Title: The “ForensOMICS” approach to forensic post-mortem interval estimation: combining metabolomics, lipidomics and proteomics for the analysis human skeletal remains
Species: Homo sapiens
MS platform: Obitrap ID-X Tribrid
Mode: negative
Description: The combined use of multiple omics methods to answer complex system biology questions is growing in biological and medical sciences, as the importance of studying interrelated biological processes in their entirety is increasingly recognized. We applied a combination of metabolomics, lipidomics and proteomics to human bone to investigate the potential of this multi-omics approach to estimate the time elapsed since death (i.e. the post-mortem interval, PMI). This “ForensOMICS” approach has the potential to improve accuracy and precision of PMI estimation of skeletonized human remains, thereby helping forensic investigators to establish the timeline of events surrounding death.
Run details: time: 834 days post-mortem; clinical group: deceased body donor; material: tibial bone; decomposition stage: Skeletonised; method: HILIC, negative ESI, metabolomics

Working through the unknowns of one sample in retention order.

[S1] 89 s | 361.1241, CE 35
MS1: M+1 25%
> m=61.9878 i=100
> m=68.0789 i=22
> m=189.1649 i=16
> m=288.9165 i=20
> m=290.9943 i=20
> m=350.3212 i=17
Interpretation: Formula candidates: C14H21N2O9- (score 0.18, explains 44%). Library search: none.

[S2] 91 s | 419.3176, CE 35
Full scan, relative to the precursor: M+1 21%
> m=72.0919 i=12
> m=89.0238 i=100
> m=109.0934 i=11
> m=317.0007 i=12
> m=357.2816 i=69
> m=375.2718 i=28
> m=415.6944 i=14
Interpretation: Formula candidates: C26H43O4- (score 0.59, explains 49%). If right, neutral C26H44O4, [M-H]-. If C26H43O4-: assigned ions: 357.2816 C24H37O2-, 89.0238 C3H5O3-. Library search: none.

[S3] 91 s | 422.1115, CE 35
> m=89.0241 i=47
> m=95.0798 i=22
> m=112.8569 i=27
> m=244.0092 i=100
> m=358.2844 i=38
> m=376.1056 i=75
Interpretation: Mass differences fit CH2O2 to 376.1056. Formula candidates: C19H20NO10- (score 0.38, explains 61%). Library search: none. The spectrum may be mixed.

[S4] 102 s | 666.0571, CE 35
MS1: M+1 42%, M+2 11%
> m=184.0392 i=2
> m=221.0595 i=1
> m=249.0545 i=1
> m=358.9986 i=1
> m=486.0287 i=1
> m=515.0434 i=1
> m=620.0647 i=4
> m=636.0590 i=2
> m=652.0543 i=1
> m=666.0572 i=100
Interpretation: Formula candidates: C19H25NO23P- (score 0.09, explains 100%). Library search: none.

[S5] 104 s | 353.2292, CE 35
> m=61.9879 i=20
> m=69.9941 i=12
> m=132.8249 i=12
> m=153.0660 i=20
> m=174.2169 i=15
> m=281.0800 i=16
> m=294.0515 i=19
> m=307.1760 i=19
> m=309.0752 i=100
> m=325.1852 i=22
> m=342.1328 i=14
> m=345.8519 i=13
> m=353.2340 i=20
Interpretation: Composition C20H33O5-; not identified further. This scan alone may not settle the call. Much of the strong signal is not assigned to this ion. The spectrum may be mixed.

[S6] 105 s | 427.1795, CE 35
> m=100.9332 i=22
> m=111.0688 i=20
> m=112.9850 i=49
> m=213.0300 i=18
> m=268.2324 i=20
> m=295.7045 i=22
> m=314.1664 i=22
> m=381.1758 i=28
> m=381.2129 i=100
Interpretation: Ion formula probably C24H27O7-. Possibly formed in the source. Much of the strong signal is not assigned to this ion.

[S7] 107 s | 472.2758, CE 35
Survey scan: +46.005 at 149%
> m=100.9330 i=12
> m=107.1135 i=9
> m=158.9741 i=10
> m=160.1739 i=9
> m=217.1575 i=8
> m=256.2019 i=11 C13H26N3O2-
> m=341.2546 i=14 C17H33N4O3-
> m=382.2081 i=12 C17H28N5O5- (loss of C4H10O2)
> m=394.2071 i=18 C18H28N5O5- (loss of C3H10O2)
> m=426.2349 i=26 C19H32N5O6- (loss of C2H6O)
> m=426.2706 i=100 C20H36N5O5- (loss of CH2O2)
> m=426.3070 i=58
Interpretation: Ion formula probably C21H38N5O7-. This scan alone may not settle the call. (p = 0.88)

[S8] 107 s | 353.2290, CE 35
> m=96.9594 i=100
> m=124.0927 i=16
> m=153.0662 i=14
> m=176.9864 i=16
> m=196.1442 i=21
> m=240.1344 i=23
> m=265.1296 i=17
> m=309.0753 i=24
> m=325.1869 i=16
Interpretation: Ion formula probably C20H33O5-. This scan alone may not settle the call. The spectrum may be mixed.

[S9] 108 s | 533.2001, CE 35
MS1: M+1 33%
> m=128.9288 i=22
> m=194.1028 i=22
> m=264.0631 i=44
> m=265.1453 i=24 C15H21O4-
> m=279.0854 i=58 C14H15O6-
> m=291.1985 i=23
> m=311.1676 i=28
> m=333.0667 i=22
> m=360.3300 i=23
> m=393.1715 i=21
> m=421.9290 i=21
> m=427.1750 i=82 C24H27O7-
> m=455.1682 i=88 C25H27O8- (loss of C2H6O3)
> m=487.1953 i=100 C26H31O9- (loss of CH2O2)
> m=487.2297 i=40
> m=487.3248 i=47
Interpretation: Ion formula probably C27H33O11-. (p = 0.79)

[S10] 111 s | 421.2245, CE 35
> m=80.9646 i=69 HO3S-
> m=116.0315 i=4
> m=277.1823 i=5
> m=282.3021 i=4
> m=282.9935 i=4
> m=353.1996 i=16 C16H33O6S- (loss of C4H4O)
> m=357.2623 i=13 C20H37O5- (loss of O2S)
> m=375.2729 i=92
> m=391.1771 i=4 C18H31O7S- (loss of C2H6)
> m=395.8722 i=4
> m=413.8149 i=4
> m=421.2249 i=100 C20H37O7S- (precursor)
Interpretation: C20H37O7S-; most likely C20H38O7S as [M-H]-. No structure assigned. (p = 0.85) The spectrum may be mixed.
Structure candidates for C20H38O7S [M-H]-, most likely first: Docusate, CCCCC(CC)COC(=O)CC(C(=O)OCC(CC)CCCC)S(=O)(=O)O, p=0.26; 1,4-dioctoxy-1,4-dioxobutane-2-sulfonic acid, CCCCCCCCOC(=O)CC(C(=O)OCCCCCCCC)S(=O)(=O)O, p=0.10; 2,3-bis(2-ethylhexyl)-2-sulfobutanedioic acid, CCCCC(CC)CC(C(=O)O)C(CC(CC)CCCC)(C(=O)O)S(=O)(=O)O, p=0.08; something else, p=0.56

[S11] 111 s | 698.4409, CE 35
> m=103.9615 i=19
> m=109.1370 i=27
> m=127.1193 i=24
> m=297.1531 i=35
> m=311.1689 i=100
> m=325.1648 i=23
> m=325.1852 i=87
> m=374.9516 i=26
> m=461.5359 i=22
> m=608.4154 i=62 C30H54N7O6- (loss of C3H6O3)
Interpretation: C33H60N7O9-; most likely C32H59N7O7 as [M+HCOO]-. No structure assigned. Class: Carboxylic acids and derivatives. This scan alone may not settle the call. (p = 0.84)

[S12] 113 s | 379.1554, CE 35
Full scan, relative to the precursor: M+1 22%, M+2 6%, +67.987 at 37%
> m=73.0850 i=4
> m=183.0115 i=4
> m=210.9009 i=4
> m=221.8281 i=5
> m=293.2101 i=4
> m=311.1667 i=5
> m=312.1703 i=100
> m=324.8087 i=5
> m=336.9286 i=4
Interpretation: No confident formula. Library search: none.

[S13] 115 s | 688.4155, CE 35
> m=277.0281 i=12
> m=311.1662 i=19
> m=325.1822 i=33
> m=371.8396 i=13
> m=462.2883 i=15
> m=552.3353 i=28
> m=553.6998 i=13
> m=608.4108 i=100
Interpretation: C32H59ClN7O7-; most likely C32H59N7O7 as [M+Cl]-. No structure assigned. This scan alone may not settle the call. (p = 0.80)

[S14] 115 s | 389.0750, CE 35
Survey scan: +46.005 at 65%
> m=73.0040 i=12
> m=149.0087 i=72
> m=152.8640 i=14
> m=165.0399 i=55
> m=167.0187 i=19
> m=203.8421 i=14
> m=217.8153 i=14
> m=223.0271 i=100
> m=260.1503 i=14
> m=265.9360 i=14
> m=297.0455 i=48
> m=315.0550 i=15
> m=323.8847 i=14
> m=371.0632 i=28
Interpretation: Mass differences fit H2O to 371.0632. Formula candidates: C19H12F3N2O4- (score 0.47, explains 69%); C16H13N4O8- (score 0.11, explains 69%). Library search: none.

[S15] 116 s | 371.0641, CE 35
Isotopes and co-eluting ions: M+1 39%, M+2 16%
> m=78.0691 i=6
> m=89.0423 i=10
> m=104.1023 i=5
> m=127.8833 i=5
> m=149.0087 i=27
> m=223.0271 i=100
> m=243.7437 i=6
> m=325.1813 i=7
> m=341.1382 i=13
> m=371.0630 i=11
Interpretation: Formula candidates: C17H15N4O2S2- (score 0.13, explains 54%). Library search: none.
